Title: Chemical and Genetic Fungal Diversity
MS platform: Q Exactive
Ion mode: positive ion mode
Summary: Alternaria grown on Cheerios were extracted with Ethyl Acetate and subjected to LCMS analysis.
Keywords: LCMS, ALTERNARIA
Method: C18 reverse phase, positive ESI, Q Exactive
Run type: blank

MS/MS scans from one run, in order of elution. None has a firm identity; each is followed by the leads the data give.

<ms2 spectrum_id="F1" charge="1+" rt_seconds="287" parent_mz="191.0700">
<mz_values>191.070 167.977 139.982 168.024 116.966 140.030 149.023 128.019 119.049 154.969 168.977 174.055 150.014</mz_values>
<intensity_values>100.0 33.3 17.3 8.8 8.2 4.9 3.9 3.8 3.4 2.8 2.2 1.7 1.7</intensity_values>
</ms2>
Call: The ion is C11H11O3+. This scan alone may not settle the call.

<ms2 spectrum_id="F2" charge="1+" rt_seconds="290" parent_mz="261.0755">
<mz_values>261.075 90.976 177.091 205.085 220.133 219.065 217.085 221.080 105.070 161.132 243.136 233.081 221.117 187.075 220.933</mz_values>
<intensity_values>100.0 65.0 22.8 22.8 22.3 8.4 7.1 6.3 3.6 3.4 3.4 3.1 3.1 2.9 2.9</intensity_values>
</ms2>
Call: Tentative composition C14H13O5+. This scan alone may not settle the call.

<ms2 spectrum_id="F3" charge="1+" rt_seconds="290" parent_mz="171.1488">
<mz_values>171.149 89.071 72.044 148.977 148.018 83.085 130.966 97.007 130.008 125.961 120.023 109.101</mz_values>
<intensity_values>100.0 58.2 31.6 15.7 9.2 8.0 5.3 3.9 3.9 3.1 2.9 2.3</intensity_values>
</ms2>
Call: C9H19N2O+; most likely C9H18N2O as [M+H]+. No structure assigned. Estimated probability 0.87.
Ranked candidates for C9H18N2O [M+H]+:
  3-Cyclohexyl-1,1-dimethylurea, CN(C)C(=O)NC1CCCCC1, p=0.49
  other, p=0.51
Peak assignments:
  72.044 C3H6NO+
  83.085 C6H11+
  89.071 C3H9N2O+
  109.101 C8H13+
  171.149 C9H19N2O+ (precursor)

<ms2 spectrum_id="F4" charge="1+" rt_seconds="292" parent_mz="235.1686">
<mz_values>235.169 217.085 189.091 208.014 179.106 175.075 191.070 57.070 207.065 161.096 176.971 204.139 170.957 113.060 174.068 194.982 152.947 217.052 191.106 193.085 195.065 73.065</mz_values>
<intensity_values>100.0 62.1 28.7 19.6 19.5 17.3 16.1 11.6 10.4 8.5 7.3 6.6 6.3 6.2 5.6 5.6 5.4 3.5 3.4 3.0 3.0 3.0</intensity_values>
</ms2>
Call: The ion is C15H23O2+. This scan alone may not settle the call.

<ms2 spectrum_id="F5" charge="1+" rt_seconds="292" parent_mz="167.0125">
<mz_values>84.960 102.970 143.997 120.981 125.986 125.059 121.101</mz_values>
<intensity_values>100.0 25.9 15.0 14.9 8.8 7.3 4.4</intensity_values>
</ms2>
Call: Likely inorganic or metal-containing ion. Estimated probability 0.80.

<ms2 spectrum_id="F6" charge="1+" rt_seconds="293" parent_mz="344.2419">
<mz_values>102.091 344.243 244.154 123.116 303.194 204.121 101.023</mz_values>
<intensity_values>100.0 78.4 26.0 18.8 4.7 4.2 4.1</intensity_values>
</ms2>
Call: C18H34NO5+; most likely C18H33NO5 as [M+H]+. No structure assigned. This scan alone may not settle the call. Estimated probability 0.91.
Ranked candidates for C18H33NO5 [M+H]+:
  CCCOC(=O)CCC(=O)OC1CC(C)(C)N(CCO)C(C)(C)C1 (in silico), p=0.06
  CC(C)OC(=O)CCC(=O)OC1CC(C)(C)N(CCO)C(C)(C)C1 (in silico), p=0.04
  other, p=0.90
Peak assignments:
  101.023 C4H5O3+
  102.091 C5H12NO+
  123.116 C9H15+
  244.154 C12H22NO4+
  344.243 C18H34NO5+ (precursor)

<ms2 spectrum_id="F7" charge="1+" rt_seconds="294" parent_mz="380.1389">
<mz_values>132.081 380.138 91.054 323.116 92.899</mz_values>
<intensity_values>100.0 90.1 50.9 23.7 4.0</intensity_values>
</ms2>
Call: Likely Benzomalvin B, CN1C(=O)c2ccccc2-n2c(nc3ccccc3c2=O)C1=Cc1ccccc1 (C24H17N3O2, [M+H]+). Class: Pyrimidodiazepines. Estimated probability 0.72.
Ranked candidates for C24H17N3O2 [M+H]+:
  Benzomalvin B, CN1C(=O)c2ccccc2-n2c(nc3ccccc3c2=O)C1=Cc1ccccc1, p=0.72
  other, p=0.28
Peak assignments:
  91.054 C7H7+ benzyl/tropylium
  132.081 C9H10N+
  380.138 C24H18N3O2+ (precursor)

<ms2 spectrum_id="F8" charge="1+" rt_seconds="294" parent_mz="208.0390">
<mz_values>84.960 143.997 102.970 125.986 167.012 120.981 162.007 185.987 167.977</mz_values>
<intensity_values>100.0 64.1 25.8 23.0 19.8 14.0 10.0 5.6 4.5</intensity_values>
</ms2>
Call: Likely calcium adduct ion: CaC7H10N3O2+. Estimated probability 0.63.

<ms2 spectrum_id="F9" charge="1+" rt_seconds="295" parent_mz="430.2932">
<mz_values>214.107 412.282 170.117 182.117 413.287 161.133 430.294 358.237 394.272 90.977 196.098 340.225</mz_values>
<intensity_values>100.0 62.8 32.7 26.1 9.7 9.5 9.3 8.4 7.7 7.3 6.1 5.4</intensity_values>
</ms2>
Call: Likely CCC(C)c1c(O)c(C(=O)C2C3C(C)CC(C)CC3C=CC2C2(C)OC2C)c(O)n1C (C26H39NO4, [M+H]+). Estimated probability 0.72.
Ranked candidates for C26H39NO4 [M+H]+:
  CCC(C)c1c(O)c(C(=O)C2C3C(C)CC(C)CC3C=CC2C2(C)OC2C)c(O)n1C, p=0.72
  C=C(C(C)O)C1C=CC2CC(C)CC(C)C2C1C(O)=C1C(=O)C(C(C)CC)N(C)C1=O, p=0.08
  CC1=CC2CC(C)CC(C)C2C(C(=O)C2=C(O)C(C(C)C)N(C)C2=O)C1C1(C)OC1C, p=0.03
  other, p=0.17
Peak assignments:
  161.133 C12H17+
  170.117 C9H16NO2+ from *c1c(O)c(C(C)CC)n(C)c1O
  182.117 C10H16NO2+
  214.107 C10H16NO4+
  358.237 C22H32NO3+ from *C1C=CC2CC(C)CC(C)C2C1C(=O)c1c(O)c(C(C)CC)n(C)c1O
  430.294 C26H40NO4+ (precursor)

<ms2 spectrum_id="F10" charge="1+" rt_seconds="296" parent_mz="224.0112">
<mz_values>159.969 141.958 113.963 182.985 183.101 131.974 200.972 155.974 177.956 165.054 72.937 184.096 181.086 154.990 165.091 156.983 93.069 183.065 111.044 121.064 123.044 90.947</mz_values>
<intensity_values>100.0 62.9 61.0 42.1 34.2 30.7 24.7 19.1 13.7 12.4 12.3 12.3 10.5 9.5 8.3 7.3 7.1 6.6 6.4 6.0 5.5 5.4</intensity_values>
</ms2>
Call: Likely iron adduct ion: FeC7H10N3O2+. Estimated probability 0.90.

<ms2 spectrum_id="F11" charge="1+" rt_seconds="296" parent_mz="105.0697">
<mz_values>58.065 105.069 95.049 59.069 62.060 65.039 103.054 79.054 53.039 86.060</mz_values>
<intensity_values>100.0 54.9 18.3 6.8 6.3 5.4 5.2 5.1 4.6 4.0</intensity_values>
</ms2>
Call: The ion is C8H9+.

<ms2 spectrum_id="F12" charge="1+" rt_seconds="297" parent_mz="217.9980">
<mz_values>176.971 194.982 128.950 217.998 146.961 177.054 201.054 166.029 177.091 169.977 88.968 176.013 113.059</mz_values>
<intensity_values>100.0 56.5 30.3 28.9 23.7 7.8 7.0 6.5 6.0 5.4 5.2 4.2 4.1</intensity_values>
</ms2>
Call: Likely inorganic or metal-containing ion. Estimated probability 0.80.

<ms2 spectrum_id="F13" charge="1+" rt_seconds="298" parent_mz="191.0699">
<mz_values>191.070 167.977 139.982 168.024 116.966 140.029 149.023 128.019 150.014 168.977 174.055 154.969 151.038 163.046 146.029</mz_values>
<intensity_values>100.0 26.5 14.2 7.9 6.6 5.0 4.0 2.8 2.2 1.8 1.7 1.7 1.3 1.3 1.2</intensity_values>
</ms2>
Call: The ion is C11H11O3+. This scan alone may not settle the call.

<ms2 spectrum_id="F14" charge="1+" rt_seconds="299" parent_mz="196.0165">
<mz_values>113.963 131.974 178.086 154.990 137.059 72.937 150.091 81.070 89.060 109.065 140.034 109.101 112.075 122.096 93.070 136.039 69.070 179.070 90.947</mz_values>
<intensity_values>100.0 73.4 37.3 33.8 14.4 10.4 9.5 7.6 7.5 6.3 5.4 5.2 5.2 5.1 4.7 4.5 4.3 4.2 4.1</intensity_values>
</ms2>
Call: Unknown.

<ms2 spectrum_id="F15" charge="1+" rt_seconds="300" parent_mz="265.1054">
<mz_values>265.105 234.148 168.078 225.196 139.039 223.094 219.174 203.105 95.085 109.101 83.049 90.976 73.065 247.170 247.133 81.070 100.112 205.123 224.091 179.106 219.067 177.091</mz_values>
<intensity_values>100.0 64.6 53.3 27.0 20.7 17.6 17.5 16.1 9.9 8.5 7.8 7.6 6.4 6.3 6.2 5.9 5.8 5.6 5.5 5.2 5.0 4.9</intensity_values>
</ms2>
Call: The ion is C14H17O5+. This scan alone may not settle the call.

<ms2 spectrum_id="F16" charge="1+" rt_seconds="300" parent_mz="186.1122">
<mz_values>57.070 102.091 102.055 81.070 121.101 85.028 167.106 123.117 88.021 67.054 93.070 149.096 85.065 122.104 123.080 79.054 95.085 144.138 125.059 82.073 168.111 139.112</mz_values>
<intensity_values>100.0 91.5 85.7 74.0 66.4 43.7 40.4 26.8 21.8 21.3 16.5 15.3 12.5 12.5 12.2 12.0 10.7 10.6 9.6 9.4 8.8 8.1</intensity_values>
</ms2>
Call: C9H16NO3+; most likely C9H15NO3 as [M+H]+. No structure assigned. Estimated probability 0.82.
Ranked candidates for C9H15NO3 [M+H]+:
  CC(=O)CC(=O)NC(=O)CC(C)C (in silico), p=0.07
  2-methyl-N-(3-oxobutanoyl)butanamide, CCC(C)C(=O)NC(=O)CC(C)=O, p=0.06
  N-(3-oxobutanoyl)pentanamide, CCCCC(=O)NC(=O)CC(C)=O, p=0.04
  other, p=0.83
Peak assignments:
  57.070 C4H9+
  67.054 C5H7+
  79.054 C6H7+
  81.070 C6H9+
  85.028 C4H5O2+
  85.065 C5H9O+
  93.070 C7H9+
  95.085 C7H11+
  102.055 C4H8NO2+
  102.091 C5H12NO+
  123.080 C8H11O+
  125.059 C7H9O2+

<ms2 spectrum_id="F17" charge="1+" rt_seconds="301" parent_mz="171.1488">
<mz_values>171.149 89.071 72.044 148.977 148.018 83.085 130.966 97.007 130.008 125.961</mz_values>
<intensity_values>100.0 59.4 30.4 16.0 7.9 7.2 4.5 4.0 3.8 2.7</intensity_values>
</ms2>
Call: C9H19N2O+; most likely C9H18N2O as [M+H]+. No structure assigned. Estimated probability 0.87.
Ranked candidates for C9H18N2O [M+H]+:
  3-Cyclohexyl-1,1-dimethylurea, CN(C)C(=O)NC1CCCCC1, p=0.49
  other, p=0.51
Peak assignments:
  72.044 C3H6NO+
  83.085 C6H11+
  89.071 C3H9N2O+
  171.149 C9H19N2O+ (precursor)

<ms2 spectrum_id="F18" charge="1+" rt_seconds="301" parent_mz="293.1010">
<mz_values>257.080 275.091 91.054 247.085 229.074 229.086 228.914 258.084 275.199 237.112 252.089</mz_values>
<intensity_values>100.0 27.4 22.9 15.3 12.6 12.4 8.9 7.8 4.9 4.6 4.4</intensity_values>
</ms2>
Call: Losses from the precursor: H2O to 275.091, 2 H2O to 257.080, CH2O2 + H2O to 229.086. Formula candidates: C15H17O6+ 0.96. The first would be C15H16O6 as [M+H]+. Assuming C15H17O6+: peaks explained: 275.091 C15H15O5+, 257.080 C15H13O4+, 237.112 C13H17O4+, 229.086 C14H13O3+, 91.054 C7H7+. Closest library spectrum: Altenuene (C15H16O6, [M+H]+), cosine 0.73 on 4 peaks; too weak to name it.

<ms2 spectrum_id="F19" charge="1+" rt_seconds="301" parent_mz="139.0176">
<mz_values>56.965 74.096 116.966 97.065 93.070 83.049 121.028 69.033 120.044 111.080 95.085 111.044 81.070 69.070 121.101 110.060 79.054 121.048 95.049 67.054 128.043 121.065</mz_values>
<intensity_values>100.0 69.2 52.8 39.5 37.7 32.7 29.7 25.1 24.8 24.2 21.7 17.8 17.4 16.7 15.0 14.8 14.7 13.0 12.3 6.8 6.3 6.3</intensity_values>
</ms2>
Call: Likely calcium adduct ion: CaC4H7N2O+. This scan alone may not settle the call. Estimated probability 0.77.

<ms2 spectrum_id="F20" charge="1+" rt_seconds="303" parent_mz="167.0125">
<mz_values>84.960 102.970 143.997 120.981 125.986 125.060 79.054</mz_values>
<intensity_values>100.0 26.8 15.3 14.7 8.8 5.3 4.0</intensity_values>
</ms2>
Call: Likely inorganic or metal-containing ion. Estimated probability 0.80.

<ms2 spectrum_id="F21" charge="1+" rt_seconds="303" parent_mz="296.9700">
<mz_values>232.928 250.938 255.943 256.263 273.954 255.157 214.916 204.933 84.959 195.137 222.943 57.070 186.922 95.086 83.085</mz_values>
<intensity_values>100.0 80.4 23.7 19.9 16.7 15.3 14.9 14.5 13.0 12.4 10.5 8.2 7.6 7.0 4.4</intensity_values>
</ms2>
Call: Likely inorganic or metal-containing ion. Estimated probability 0.80.

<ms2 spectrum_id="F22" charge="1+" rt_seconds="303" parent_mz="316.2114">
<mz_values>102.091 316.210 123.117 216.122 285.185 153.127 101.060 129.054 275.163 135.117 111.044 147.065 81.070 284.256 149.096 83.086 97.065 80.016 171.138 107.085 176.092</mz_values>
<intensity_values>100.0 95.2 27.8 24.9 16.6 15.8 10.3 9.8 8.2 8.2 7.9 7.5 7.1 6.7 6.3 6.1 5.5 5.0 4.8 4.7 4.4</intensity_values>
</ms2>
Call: The ion is C16H30NO5+. This scan alone may not settle the call. Estimated probability 0.96.
Peak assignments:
  81.070 C6H9+
  83.086 C6H11+
  97.065 C6H9O+
  101.060 C5H9O2+
  107.085 C8H11+
  111.044 C6H7O2+
  123.117 C9H15+
  129.054 C6H9O3+
  135.117 C10H15+
  147.065 C6H11O4+
  149.096 C10H13O+
  153.127 C10H17O+
  171.138 C10H19O2+
  176.092 C7H14NO4+
  216.122 C10H18NO4+
  316.210 C16H30NO5+ (precursor)
